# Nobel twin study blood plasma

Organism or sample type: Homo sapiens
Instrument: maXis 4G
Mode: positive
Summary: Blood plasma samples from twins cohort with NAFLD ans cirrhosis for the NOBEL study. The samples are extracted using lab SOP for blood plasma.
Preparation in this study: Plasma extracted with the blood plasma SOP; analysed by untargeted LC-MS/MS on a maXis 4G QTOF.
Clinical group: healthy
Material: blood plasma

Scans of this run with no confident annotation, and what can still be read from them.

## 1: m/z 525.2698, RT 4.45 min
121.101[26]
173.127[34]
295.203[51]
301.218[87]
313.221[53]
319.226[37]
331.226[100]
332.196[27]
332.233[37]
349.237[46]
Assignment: Tentative composition C27H41O10+. A better scan would help confirm this.

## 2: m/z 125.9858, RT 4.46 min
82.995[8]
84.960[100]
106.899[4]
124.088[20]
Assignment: Reads as inorganic or metal-containing ion. Confidence 0.65.

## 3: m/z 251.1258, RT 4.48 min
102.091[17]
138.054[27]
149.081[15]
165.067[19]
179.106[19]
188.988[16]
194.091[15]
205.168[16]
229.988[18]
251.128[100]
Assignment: Unknown.

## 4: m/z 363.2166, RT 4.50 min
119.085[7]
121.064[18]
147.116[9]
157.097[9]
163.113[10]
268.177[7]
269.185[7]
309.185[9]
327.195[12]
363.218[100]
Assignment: [M+H]+ of C21H30O5; a weak lead is Hydrocortisone, CC12CCC(=O)C=C1CCC1C2C(O)CC2(C)C1CCC2(O)C(=O)CO or something close to it.

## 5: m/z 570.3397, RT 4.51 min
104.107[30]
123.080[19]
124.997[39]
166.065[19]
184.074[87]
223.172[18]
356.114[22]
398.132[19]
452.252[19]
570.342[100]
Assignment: Tentative composition C26H53NO10P+. A better scan would help confirm this.

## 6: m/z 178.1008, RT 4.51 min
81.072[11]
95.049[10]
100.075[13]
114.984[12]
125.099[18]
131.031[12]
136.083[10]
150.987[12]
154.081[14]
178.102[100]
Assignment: Unassigned.

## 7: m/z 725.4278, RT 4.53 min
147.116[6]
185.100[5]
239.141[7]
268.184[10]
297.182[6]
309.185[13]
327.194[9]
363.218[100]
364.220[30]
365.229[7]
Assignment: Tentative composition C42H61O10+.

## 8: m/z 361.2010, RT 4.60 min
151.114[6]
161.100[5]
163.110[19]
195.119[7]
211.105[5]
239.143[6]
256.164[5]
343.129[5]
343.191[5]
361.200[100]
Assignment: Composition C21H29O5+; not identified further.

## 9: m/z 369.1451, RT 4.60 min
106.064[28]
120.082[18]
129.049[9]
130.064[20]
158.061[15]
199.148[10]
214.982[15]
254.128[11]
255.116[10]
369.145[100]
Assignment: Composition C20H21N2O5+; not identified further. A better scan would help confirm this.

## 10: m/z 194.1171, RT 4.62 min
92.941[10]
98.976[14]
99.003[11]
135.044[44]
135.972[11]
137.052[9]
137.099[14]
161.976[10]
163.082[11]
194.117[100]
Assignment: Tentative composition C11H16NO2+. A better scan would help confirm this.

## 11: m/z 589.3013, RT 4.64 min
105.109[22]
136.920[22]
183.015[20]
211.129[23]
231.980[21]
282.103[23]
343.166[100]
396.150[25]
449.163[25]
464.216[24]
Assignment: Likely formula C33H40N4O6 ([M+H]+, ion C33H41N4O6+). A better scan would help confirm this. Confidence 0.78.
Ranked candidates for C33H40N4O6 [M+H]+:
  C=CC1=C(C)C(CC2=NC(=Cc3[nH]c(CC4NC(=O)C(C)=C4CC)c(C)c3CCC(=O)O)C(CCC(=O)O)=C2C)NC1=O 0.42
  not listed 0.58
Assigned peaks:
  464.216: C26H30N3O5+
  396.150: C30H20O+•
  343.166: C19H23N2O4+
  282.103: C19H12N3+
  211.129: C7H19N2O5+
  183.015: C5H3N4O4+

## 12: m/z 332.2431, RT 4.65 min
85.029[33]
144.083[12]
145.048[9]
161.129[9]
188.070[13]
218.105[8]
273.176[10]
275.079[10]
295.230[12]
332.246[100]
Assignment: Low-mass fragments fit 85.029 C4H5O2+.

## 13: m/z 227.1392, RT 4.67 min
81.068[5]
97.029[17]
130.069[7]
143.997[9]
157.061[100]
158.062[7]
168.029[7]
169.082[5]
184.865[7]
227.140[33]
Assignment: Composition C11H19N2O3+; not identified further. A better scan would help confirm this. Confidence 0.90.
Ranked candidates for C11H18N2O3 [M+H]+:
  pentobarbital, CCCC(C)C1(CC)C(=O)NC(=O)NC1=O 0.21
  Amobarbital, CCC1(CCC(C)C)C(=O)N=C(O)NC1=O 0.10
  not listed 0.69
Assigned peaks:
  227.140: C11H19N2O3+ precursor
  157.061: C6H9N2O3+

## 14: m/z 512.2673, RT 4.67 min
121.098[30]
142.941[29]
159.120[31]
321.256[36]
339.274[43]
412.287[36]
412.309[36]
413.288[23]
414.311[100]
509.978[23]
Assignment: Tentative composition C26H42NO7S+. A better scan would help confirm this.

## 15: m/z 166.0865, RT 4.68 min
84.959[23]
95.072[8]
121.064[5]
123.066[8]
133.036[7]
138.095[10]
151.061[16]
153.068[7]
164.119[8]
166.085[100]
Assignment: Likely formula C9H11NO2 ([M+H]+, ion C9H12NO2+).

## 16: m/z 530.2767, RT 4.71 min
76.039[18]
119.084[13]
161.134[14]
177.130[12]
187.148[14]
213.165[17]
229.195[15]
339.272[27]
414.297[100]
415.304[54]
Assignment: Likely formula C26H43NO8S ([M+H]+, ion C26H44NO8S+). A better scan would help confirm this. Confidence 0.74.
Ranked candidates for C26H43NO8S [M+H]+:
  CC(CCC(=O)NCC(=O)O)C1CCC2C3C(O)CC4CC(OS(=O)(=O)O)CCC4(C)C3CCC12C 0.28
  glycodeoxycholic acid 3-sulfate, CC(CCC(=O)NCC(=O)O)C1CCC2C3CCC4CC(OS(=O)(=O)O)CCC4(C)C3CC(O)C12C 0.06
  glycochenodeoxycholic acid 7-sulfate, CC(CCC(=O)NCC(=O)O)C1CCC2C3C(OS(=O)(=O)O)CC4CC(O)CCC4(C)C3CCC12C 0.05
  not listed 0.61
Assigned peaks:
  415.304: C23H43O6+
  339.272: C21H39OS+
  229.195: C17H25+
  187.148: C14H19+
  177.130: C9H21OS+
  76.039: C2H6NO2+

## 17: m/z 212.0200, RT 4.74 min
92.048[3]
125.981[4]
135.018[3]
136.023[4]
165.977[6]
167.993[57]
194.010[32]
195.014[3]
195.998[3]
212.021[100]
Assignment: Tentatively 2-(1,3-benzothiazol-2-ylsulfanyl)ethanol, OCCSc1nc2ccccc2s1 (C9H9NOS2, [M+H]+). A better scan would help confirm this. Confidence 0.56.
Ranked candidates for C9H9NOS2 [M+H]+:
  2-(1,3-benzothiazol-2-ylsulfanyl)ethanol, OCCSc1nc2ccccc2s1 0.56
  not listed 0.44
Assigned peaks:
  212.021: C9H10NOS2+ precursor
  194.010: C9H8NS2+
  167.993: C7H6NS2+
  165.977: C7H4NS2+

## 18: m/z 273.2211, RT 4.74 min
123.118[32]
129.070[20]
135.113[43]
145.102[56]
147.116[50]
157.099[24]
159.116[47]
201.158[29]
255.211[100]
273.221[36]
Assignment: Composition C19H29O+; not identified further.

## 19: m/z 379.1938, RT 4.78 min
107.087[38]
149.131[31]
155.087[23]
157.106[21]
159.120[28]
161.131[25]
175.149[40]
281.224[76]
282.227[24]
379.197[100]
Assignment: Unassigned.

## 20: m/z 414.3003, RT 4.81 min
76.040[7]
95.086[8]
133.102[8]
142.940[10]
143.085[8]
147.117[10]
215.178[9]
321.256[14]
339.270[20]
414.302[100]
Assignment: Composition C26H40NO3+; not identified further.

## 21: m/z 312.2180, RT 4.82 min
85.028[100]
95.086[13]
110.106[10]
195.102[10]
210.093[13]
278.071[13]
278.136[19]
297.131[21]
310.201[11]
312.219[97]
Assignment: Composition C17H30NO4+; not identified further. A better scan would help confirm this. Confidence 0.91.
Assigned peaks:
  312.219: C17H30NO4+ precursor
  195.102: C11H15O3+
  95.086: C7H11+
  85.028: C4H5O2+

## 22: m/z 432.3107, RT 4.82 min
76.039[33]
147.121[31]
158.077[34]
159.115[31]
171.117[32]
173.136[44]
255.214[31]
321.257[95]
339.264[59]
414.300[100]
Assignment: Composition C26H42NO4+; not identified further. Much of the strong signal is not assigned to this ion.

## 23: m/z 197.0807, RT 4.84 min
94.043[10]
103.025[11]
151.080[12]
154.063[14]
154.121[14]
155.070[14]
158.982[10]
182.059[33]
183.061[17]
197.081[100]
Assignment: Tentative composition C10H13O4+.

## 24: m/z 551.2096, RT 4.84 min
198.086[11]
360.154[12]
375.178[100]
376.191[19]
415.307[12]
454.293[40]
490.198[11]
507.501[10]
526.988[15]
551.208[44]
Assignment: Tentative composition C25H36NaO12+. A better scan would help confirm this. Confidence 0.76.
Assigned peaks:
  551.208: C25H36NaO12+ precursor
  375.178: C19H28NaO6+
  360.154: C18H25NaO6+•

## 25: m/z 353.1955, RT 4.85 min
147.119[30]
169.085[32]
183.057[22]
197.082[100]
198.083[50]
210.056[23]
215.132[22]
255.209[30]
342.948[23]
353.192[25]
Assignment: Tentative composition C19H29O6+. A better scan would help confirm this. Much of the strong signal is not assigned to this ion.

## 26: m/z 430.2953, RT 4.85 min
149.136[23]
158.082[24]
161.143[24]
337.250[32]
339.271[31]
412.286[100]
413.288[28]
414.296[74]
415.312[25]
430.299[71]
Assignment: Unknown.

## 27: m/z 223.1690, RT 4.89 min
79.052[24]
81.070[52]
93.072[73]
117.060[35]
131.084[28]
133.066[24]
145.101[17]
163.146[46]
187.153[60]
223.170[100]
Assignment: Tentative composition C14H23O2+. Much of the strong signal is not assigned to this ion.

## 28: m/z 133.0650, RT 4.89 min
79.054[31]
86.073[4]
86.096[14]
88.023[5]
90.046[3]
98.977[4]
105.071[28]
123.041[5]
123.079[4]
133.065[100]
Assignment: Losses from the precursor: CO to 105.071. Low-mass fragments fit 86.096 C5H12N+, 79.054 C6H7+.

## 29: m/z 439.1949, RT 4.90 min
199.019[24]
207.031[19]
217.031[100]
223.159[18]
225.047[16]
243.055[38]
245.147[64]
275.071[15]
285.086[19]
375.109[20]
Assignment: Tentative composition C20H32NaO9+. A better scan would help confirm this. Much of the strong signal is not assigned to this ion.

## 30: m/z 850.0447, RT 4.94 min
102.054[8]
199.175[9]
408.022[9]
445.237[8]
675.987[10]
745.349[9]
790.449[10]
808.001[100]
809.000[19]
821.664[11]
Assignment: Low-mass fragments fit 102.054 C4H8NO2+.
